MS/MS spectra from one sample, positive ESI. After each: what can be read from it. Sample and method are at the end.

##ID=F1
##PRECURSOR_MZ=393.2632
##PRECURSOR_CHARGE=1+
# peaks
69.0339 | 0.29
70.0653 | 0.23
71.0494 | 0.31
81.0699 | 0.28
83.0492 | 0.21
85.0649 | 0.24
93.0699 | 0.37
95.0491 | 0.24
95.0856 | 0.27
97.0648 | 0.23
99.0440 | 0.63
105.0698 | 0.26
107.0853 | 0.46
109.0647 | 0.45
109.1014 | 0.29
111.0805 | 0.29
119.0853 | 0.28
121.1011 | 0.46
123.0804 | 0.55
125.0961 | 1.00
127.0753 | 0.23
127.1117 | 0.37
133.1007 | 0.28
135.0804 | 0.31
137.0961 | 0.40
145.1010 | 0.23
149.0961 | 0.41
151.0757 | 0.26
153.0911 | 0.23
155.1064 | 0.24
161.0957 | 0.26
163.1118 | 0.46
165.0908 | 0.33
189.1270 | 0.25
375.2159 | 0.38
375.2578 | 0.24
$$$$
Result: By mass alone: 163.1118 C11H15O+, 161.0957 C11H13O+, 155.1064 C9H15O2+, 153.0911 C9H13O2+, 151.0757 C9H11O2+, 149.0961 C10H13O+, 145.1010 C11H13+, 137.0961 C9H13O+, 133.1007 C10H13+, 127.1117 C8H15O+, 127.0753 C7H11O2+, 119.0853 C9H11+, 111.0805 C7H11O+, 109.1014 C8H13+, 109.0647 C7H9O+, 107.0853 C8H11+, 105.0698 C8H9+, 99.0440 C5H7O2+, 97.0648 C6H9O+, 95.0856 C7H11+, 95.0491 C6H7O+, 93.0699 C7H9+, 85.0649 C5H9O+, 83.0492 C5H7O+, 81.0699 C6H9+, 71.0494 C4H7O+, 70.0653 C4H8N+, 69.0339 C4H5O+. Commonly read as 70.0653 (proline immonium), though other structures fit. Retention 251 s.

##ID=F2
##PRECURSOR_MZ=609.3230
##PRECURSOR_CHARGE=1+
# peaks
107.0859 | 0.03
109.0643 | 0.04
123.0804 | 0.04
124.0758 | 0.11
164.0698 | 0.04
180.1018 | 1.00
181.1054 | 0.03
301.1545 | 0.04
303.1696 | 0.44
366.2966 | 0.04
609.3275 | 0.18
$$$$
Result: By mass alone: 124.0758 C7H10NO+. Retention 253 s.

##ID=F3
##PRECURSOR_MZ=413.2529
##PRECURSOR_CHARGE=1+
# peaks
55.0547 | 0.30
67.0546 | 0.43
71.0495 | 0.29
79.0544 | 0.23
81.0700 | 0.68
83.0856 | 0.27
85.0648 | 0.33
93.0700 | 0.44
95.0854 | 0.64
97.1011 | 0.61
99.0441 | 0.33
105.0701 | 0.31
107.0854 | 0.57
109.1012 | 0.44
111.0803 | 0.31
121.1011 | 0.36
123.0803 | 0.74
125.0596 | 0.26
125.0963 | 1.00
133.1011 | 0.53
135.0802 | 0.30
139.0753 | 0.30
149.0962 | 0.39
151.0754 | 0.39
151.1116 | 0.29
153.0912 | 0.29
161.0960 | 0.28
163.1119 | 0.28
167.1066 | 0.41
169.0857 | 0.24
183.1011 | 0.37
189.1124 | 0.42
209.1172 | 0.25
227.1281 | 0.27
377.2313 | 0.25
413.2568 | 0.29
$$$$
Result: Tentative composition C22H37O7+. This scan alone may not settle the call. Estimated probability 0.81. Retention 254 s.
Fragment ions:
55.0547 C4H7+
67.0546 C5H7+
71.0495 C4H7O+
79.0544 C6H7+
81.0700 C6H9+
83.0856 C6H11+
85.0648 C5H9O+
93.0700 C7H9+
95.0854 C7H11+
97.1011 C7H13+
99.0441 C5H7O2+
105.0701 C8H9+
107.0854 C8H11+
109.1012 C8H13+
111.0803 C7H11O+
125.0596 C7H9O2+
133.1011 C10H13+
139.0753 C8H11O2+
149.0962 C10H13O+
151.0754 C9H11O2+
151.1116 C10H15O+
153.0912 C9H13O2+
161.0960 C11H13O+
163.1119 C11H15O+
167.1066 C10H15O2+
169.0857 C9H13O3+
183.1011 C10H15O3+
189.1124 C9H17O4+
209.1172 C12H17O3+
227.1281 C12H19O4+
377.2313 C22H33O5+ (2 H2O lost)
413.2568 C22H37O7+ (precursor)

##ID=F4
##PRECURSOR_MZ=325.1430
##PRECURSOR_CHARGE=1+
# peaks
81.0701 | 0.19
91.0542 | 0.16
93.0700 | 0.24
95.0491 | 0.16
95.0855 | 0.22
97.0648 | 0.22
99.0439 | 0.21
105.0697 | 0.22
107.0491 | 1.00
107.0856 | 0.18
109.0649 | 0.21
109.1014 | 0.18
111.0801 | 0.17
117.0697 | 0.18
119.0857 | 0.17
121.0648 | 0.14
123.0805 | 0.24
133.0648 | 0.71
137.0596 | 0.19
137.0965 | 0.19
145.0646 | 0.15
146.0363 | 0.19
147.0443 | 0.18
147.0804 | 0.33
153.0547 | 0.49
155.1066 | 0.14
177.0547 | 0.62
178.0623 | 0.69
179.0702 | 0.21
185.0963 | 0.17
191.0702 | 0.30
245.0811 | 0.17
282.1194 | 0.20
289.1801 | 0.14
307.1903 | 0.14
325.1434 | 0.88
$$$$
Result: Tentative composition C20H21O4+. This scan alone may not settle the call. Estimated probability 0.79. Retention 256 s.
Fragment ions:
81.0701 C6H9+
91.0542 C7H7+
93.0700 C7H9+
95.0491 C6H7O+
95.0855 C7H11+
97.0648 C6H9O+
99.0439 C5H7O2+
105.0697 C8H9+
107.0491 C7H7O+
107.0856 C8H11+
109.0649 C7H9O+
109.1014 C8H13+
111.0801 C7H11O+
117.0697 C9H9+
119.0857 C9H11+
121.0648 C8H9O+
133.0648 C9H9O+
137.0596 C8H9O2+
137.0965 C9H13O+
145.0646 C10H9O+
146.0363 C9H6O2+•
147.0443 C9H7O2+
147.0804 C10H11O+
153.0547 C8H9O3+
155.1066 C9H15O2+
177.0547 C10H9O3+
178.0623 C10H10O3+•
179.0702 C10H11O3+
185.0963 C13H13O+
191.0702 C11H11O3+
245.0811 C14H13O4+ (C6H8 lost)
325.1434 C20H21O4+ (precursor)

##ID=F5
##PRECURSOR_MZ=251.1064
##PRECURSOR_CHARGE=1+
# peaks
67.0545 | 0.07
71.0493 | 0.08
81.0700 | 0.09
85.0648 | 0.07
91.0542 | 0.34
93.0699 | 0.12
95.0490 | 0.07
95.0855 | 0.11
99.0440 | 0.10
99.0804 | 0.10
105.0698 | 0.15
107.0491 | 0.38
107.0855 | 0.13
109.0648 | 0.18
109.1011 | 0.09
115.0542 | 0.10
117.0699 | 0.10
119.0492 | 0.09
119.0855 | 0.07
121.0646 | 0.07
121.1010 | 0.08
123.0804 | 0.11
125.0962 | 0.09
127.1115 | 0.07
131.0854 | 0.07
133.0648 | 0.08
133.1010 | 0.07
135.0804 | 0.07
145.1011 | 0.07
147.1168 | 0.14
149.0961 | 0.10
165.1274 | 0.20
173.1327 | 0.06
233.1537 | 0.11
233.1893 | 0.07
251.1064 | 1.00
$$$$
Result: Tentative composition C17H15O2+. This ion alone may not settle the call. Estimated probability 0.87. Retention 257 s.
Fragment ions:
67.0545 C5H7+
71.0493 C4H7O+
81.0700 C6H9+
85.0648 C5H9O+
91.0542 C7H7+
93.0699 C7H9+
95.0490 C6H7O+
99.0440 C5H7O2+
105.0698 C8H9+
107.0491 C7H7O+
109.0648 C7H9O+
115.0542 C9H7+
117.0699 C9H9+
119.0492 C8H7O+
119.0855 C9H11+
121.0646 C8H9O+
131.0854 C10H11+
133.0648 C9H9O+
251.1064 C17H15O2+ (precursor)

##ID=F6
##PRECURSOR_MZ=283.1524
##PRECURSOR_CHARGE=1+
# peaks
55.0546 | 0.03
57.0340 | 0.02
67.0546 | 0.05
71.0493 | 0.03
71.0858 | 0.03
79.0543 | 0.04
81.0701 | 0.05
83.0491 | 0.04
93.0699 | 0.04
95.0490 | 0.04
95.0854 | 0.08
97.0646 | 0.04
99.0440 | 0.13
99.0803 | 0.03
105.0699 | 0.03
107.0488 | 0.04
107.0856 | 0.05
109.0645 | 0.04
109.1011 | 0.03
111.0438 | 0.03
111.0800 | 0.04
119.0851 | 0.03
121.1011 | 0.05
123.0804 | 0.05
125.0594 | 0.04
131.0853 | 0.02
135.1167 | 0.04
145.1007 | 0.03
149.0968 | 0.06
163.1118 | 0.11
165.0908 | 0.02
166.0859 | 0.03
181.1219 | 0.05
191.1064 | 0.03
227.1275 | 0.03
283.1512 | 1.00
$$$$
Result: By mass alone: 163.1118 C11H15O+, 135.1167 C10H15+, 131.0853 C10H11+, 125.0594 C7H9O2+, 119.0851 C9H11+, 111.0800 C7H11O+, 111.0438 C6H7O2+, 109.1011 C8H13+, 109.0645 C7H9O+, 107.0856 C8H11+, 107.0488 C7H7O+, 105.0699 C8H9+, 99.0803 C6H11O+, 99.0440 C5H7O2+, 97.0646 C6H9O+, 95.0854 C7H11+, 95.0490 C6H7O+, 93.0699 C7H9+, 83.0491 C5H7O+, 81.0701 C6H9+, 79.0543 C6H7+, 71.0858 C5H11+, 71.0493 C4H7O+, 67.0546 C5H7+, 55.0546 C4H7+. Retention 257 s.

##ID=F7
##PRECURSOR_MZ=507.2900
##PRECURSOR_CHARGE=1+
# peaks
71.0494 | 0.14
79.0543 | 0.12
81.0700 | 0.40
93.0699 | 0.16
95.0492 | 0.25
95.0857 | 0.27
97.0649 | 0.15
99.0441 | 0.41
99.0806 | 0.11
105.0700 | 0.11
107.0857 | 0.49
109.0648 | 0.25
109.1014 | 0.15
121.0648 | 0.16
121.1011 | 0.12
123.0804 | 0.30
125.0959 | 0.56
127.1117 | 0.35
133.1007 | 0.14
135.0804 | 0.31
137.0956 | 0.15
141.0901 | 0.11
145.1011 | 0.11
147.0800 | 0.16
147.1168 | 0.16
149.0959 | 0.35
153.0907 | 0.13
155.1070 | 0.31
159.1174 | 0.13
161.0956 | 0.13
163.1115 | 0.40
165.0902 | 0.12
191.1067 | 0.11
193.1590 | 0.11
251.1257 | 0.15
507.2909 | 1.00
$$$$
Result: By mass alone: 163.1115 C11H15O+, 161.0956 C11H13O+, 155.1070 C9H15O2+, 149.0959 C10H13O+, 147.1168 C11H15+, 147.0800 C10H11O+, 145.1011 C11H13+, 137.0956 C9H13O+, 133.1007 C10H13+, 127.1117 C8H15O+, 121.0648 C8H9O+, 109.1014 C8H13+, 109.0648 C7H9O+, 107.0857 C8H11+, 105.0700 C8H9+, 99.0806 C6H11O+, 99.0441 C5H7O2+, 97.0649 C6H9O+, 95.0857 C7H11+, 95.0492 C6H7O+, 93.0699 C7H9+, 81.0700 C6H9+, 79.0543 C6H7+, 71.0494 C4H7O+. Ranked ion formulas (unconfirmed): C23H43N2O10+ (96% of fragment height); C35H39O3+ (96% of fragment height). Retention 261 s.

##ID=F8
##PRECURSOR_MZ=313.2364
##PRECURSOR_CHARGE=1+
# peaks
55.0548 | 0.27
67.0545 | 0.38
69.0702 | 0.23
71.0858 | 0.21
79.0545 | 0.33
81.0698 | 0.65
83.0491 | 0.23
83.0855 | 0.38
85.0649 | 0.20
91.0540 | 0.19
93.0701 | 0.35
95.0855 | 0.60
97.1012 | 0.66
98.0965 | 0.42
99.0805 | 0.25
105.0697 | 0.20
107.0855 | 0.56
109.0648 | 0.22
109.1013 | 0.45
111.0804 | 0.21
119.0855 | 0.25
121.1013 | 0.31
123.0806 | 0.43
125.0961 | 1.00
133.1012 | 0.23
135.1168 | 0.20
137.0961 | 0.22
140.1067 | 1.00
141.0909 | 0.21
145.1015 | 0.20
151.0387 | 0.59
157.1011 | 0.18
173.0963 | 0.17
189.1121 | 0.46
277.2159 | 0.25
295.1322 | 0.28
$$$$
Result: Likely formula C18H32O4 ([M+H]+, ion C18H33O4+). Estimated probability 0.71. Retention 265 s.
Fragment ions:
55.0548 C4H7+
67.0545 C5H7+
69.0702 C5H9+
71.0858 C5H11+
79.0545 C6H7+
81.0698 C6H9+
83.0491 C5H7O+
83.0855 C6H11+
85.0649 C5H9O+
91.0540 C7H7+
93.0701 C7H9+
95.0855 C7H11+
97.1012 C7H13+
99.0805 C6H11O+
105.0697 C8H9+
107.0855 C8H11+
109.0648 C7H9O+
109.1013 C8H13+
111.0804 C7H11O+
119.0855 C9H11+
133.1012 C10H13+
135.1168 C10H15+
137.0961 C9H13O+
141.0909 C8H13O2+
145.1015 C11H13+
157.1011 C12H13+
189.1121 C9H17O4+
277.2159 C18H29O2+ (2 H2O lost)

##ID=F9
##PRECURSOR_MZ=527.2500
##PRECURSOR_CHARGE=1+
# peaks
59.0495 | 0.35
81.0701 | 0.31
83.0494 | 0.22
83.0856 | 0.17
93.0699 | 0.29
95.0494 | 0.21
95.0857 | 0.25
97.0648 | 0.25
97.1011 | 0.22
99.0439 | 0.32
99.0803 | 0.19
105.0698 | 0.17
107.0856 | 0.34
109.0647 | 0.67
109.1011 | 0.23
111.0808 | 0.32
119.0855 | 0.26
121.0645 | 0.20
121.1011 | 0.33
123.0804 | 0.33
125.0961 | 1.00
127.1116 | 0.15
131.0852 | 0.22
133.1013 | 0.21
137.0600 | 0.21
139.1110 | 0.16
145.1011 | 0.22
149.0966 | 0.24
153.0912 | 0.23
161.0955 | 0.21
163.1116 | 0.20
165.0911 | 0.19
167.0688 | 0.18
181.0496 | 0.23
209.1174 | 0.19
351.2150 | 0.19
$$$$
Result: By mass alone: 165.0911 C10H13O2+, 163.1116 C11H15O+, 153.0912 C9H13O2+, 149.0966 C10H13O+, 145.1011 C11H13+, 137.0600 C8H9O2+, 133.1013 C10H13+, 131.0852 C10H11+, 127.1116 C8H15O+, 121.0645 C8H9O+, 119.0855 C9H11+, 111.0808 C7H11O+, 109.1011 C8H13+, 109.0647 C7H9O+, 107.0856 C8H11+, 105.0698 C8H9+, 99.0803 C6H11O+, 99.0439 C5H7O2+, 97.1011 C7H13+, 97.0648 C6H9O+, 95.0857 C7H11+, 95.0494 C6H7O+, 93.0699 C7H9+, 83.0856 C6H11+, 83.0494 C5H7O+, 81.0701 C6H9+, 59.0495 C3H7O+. Retention 265 s.

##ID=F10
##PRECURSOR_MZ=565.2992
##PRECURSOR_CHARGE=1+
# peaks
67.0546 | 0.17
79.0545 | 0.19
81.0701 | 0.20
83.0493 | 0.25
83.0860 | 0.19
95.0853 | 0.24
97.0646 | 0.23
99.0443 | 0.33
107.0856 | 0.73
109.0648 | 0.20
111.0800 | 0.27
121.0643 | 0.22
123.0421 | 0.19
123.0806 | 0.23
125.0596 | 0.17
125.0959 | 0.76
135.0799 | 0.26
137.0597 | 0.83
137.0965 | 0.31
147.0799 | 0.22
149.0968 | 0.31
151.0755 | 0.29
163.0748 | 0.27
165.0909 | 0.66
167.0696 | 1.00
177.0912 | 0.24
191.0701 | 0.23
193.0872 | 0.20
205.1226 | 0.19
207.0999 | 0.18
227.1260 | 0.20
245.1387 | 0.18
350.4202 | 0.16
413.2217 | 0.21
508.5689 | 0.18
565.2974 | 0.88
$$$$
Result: Tentative composition C30H45O10+. This scan alone may not settle the call. Estimated probability 0.75. Retention 268 s.
Fragment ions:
67.0546 C5H7+
79.0545 C6H7+
81.0701 C6H9+
83.0493 C5H7O+
83.0860 C6H11+
95.0853 C7H11+
97.0646 C6H9O+
99.0443 C5H7O2+
107.0856 C8H11+
109.0648 C7H9O+
111.0800 C7H11O+
121.0643 C8H9O+
125.0596 C7H9O2+
137.0597 C8H9O2+
137.0965 C9H13O+
147.0799 C10H11O+
149.0968 C10H13O+
151.0755 C9H11O2+
163.0748 C10H11O2+
165.0909 C10H13O2+
167.0696 C9H11O3+
177.0912 C11H13O2+
191.0701 C11H11O3+
205.1226 C13H17O2+
245.1387 C12H21O5+
565.2974 C30H45O10+ (precursor)

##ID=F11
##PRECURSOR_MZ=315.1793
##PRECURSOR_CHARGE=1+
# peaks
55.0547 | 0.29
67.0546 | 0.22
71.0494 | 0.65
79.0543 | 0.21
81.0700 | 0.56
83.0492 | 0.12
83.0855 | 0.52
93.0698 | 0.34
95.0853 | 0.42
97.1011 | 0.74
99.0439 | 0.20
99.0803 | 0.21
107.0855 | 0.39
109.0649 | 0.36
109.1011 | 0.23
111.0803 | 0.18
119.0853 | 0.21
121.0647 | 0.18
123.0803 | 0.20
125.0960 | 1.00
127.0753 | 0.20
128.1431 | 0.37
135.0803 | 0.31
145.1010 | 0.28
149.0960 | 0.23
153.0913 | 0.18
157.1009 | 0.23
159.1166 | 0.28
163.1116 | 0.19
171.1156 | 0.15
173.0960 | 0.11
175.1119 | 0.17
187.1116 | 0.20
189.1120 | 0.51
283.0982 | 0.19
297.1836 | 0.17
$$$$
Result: Likely formula C16H26O6 ([M+H]+, ion C16H27O6+). Estimated probability 0.79. Retention 268 s.
Fragment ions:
55.0547 C4H7+
67.0546 C5H7+
71.0494 C4H7O+
79.0543 C6H7+
81.0700 C6H9+
83.0492 C5H7O+
83.0855 C6H11+
93.0698 C7H9+
95.0853 C7H11+
97.1011 C7H13+
99.0439 C5H7O2+
99.0803 C6H11O+
107.0855 C8H11+
109.0649 C7H9O+
109.1011 C8H13+
111.0803 C7H11O+
119.0853 C9H11+
121.0647 C8H9O+
127.0753 C7H11O2+
145.1010 C11H13+
149.0960 C10H13O+
153.0913 C9H13O2+
157.1009 C12H13+
159.1166 C12H15+
163.1116 C11H15O+
173.0960 C12H13O+
187.1116 C13H15O+
189.1120 C9H17O4+

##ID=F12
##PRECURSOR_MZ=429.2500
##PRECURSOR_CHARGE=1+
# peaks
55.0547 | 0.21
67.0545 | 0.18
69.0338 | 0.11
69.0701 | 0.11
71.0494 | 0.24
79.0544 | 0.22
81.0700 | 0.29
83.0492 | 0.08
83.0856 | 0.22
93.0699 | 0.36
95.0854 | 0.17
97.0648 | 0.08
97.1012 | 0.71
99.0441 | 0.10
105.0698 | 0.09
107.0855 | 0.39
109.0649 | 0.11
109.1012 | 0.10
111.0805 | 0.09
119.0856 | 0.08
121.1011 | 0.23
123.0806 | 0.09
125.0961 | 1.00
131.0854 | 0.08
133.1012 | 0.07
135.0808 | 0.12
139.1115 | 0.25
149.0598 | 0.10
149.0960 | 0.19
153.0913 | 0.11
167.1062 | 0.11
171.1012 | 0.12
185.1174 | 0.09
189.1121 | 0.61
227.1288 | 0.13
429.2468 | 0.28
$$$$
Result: By mass alone: 171.1012 C9H15O3+, 153.0913 C9H13O2+, 149.0960 C10H13O+, 139.1115 C9H15O+, 133.1012 C10H13+, 131.0854 C10H11+, 119.0856 C9H11+, 111.0805 C7H11O+, 109.1012 C8H13+, 109.0649 C7H9O+, 107.0855 C8H11+, 105.0698 C8H9+, 99.0441 C5H7O2+, 97.1012 C7H13+, 97.0648 C6H9O+, 95.0854 C7H11+, 93.0699 C7H9+, 83.0856 C6H11+, 83.0492 C5H7O+, 81.0700 C6H9+, 79.0544 C6H7+, 71.0494 C4H7O+, 69.0701 C5H9+, 69.0338 C4H5O+, 67.0545 C5H7+. Retention 270 s.

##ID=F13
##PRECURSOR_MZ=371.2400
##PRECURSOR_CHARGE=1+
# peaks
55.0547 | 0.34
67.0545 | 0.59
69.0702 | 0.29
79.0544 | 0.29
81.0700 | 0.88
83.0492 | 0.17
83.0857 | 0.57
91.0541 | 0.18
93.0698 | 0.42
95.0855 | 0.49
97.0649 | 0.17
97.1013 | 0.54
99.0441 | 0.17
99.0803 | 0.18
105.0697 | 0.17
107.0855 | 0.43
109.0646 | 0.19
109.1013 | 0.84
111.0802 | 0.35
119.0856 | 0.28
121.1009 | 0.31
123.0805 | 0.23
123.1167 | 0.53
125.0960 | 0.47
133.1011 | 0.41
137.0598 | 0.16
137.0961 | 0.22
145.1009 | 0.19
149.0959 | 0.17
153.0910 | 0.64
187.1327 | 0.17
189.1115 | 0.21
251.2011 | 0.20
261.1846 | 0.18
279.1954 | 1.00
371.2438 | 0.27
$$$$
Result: By mass alone: 153.0910 C9H13O2+, 149.0959 C10H13O+, 145.1009 C11H13+, 137.0961 C9H13O+, 137.0598 C8H9O2+, 133.1011 C10H13+, 123.1167 C9H15+, 119.0856 C9H11+, 111.0802 C7H11O+, 109.1013 C8H13+, 109.0646 C7H9O+, 107.0855 C8H11+, 105.0697 C8H9+, 99.0803 C6H11O+, 99.0441 C5H7O2+, 97.1013 C7H13+, 97.0649 C6H9O+, 95.0855 C7H11+, 93.0698 C7H9+, 91.0541 C7H7+, 83.0857 C6H11+, 83.0492 C5H7O+, 81.0700 C6H9+, 79.0544 C6H7+, 69.0702 C5H9+, 67.0545 C5H7+, 55.0547 C4H7+. Commonly read as 91.0541 (benzyl or tropylium), though other structures fit. Ranked ion formulas (unconfirmed): C18H36NaO6+ (100% of fragment height). Retention 275 s.

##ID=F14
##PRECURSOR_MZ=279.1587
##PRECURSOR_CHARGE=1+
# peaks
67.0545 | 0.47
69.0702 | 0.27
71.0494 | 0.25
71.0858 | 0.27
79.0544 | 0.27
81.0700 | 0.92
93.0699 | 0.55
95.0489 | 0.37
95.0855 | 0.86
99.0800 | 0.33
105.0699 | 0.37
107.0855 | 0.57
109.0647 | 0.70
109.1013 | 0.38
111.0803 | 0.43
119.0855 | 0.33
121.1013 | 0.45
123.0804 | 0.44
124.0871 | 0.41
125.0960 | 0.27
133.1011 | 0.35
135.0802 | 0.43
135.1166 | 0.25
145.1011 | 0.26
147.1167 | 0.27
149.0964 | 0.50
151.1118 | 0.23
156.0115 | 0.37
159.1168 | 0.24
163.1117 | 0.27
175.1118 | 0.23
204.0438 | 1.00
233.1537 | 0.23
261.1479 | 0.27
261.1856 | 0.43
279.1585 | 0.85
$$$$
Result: Ion formula C16H23O4+; adduct and structure open. This scan alone may not settle the call. Estimated probability 0.96. Retention 276 s.
Fragment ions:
67.0545 C5H7+
69.0702 C5H9+
71.0494 C4H7O+
71.0858 C5H11+
79.0544 C6H7+
81.0700 C6H9+
93.0699 C7H9+
95.0489 C6H7O+
95.0855 C7H11+
99.0800 C6H11O+
105.0699 C8H9+
107.0855 C8H11+
109.0647 C7H9O+
109.1013 C8H13+
111.0803 C7H11O+
119.0855 C9H11+
133.1011 C10H13+
135.1166 C10H15+
145.1011 C11H13+
147.1167 C11H15+
149.0964 C10H13O+
151.1118 C10H15O+
159.1168 C12H15+
163.1117 C11H15O+
175.1118 C12H15O+
233.1537 C15H21O2+ (CH2O2 lost)
261.1479 C16H21O3+ (H2O lost)
279.1585 C16H23O4+ (precursor)

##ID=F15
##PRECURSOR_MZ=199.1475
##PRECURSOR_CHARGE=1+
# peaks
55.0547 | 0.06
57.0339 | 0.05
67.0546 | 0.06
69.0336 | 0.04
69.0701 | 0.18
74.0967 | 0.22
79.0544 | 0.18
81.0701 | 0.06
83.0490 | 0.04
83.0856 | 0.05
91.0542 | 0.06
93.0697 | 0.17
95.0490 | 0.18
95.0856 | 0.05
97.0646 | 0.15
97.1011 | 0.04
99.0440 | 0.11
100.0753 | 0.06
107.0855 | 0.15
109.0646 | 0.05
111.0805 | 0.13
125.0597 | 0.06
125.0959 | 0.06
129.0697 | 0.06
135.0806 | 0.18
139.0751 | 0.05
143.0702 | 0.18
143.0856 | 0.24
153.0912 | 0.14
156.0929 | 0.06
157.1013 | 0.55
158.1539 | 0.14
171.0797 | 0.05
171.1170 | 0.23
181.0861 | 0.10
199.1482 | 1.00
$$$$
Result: Tentative composition C15H19+. Estimated probability 0.83. Retention 276 s.
Fragment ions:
55.0547 C4H7+
67.0546 C5H7+
69.0701 C5H9+
79.0544 C6H7+
81.0701 C6H9+
83.0856 C6H11+
91.0542 C7H7+
93.0697 C7H9+
95.0856 C7H11+
97.1011 C7H13+
107.0855 C8H11+ (C7H8 lost)
129.0697 C10H9+ (C5H10 lost)
143.0856 C11H11+ (C4H8 lost)
156.0929 C12H12+•
157.1013 C12H13+ (C3H6 lost)
171.1170 C13H15+ (C2H4 lost)
199.1482 C15H19+ (precursor)

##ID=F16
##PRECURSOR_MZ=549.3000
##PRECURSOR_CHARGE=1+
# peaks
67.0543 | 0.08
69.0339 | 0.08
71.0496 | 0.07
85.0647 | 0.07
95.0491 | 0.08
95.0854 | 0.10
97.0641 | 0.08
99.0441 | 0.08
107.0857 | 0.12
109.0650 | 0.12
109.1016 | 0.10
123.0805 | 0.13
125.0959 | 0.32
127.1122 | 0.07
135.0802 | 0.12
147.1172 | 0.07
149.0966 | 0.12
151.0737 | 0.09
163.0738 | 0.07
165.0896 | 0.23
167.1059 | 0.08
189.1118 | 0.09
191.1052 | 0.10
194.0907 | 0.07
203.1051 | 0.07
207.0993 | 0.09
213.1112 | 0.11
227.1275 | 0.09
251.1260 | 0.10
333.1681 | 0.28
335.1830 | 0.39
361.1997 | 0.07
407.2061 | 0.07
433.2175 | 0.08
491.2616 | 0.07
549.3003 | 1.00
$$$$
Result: By mass alone: 147.1172 C11H15+, 127.1122 C8H15O+, 109.1016 C8H13+, 109.0650 C7H9O+, 107.0857 C8H11+, 99.0441 C5H7O2+, 95.0854 C7H11+, 95.0491 C6H7O+, 85.0647 C5H9O+, 71.0496 C4H7O+, 69.0339 C4H5O+, 67.0543 C5H7+. Retention 277 s.

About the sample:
Species: Homo sapiens
MS platform: Q Exactive
Sample metadata: treatment: sleep restriction/sleep loss; time: visit 2; method: C18 reverse phase, positive mode, Q Exactive; material: stool; extract: ethanol-water (9:1)
Data set: ONR Primary - Stool
Tags: metabolomics, GNPS, Humans, Sleep
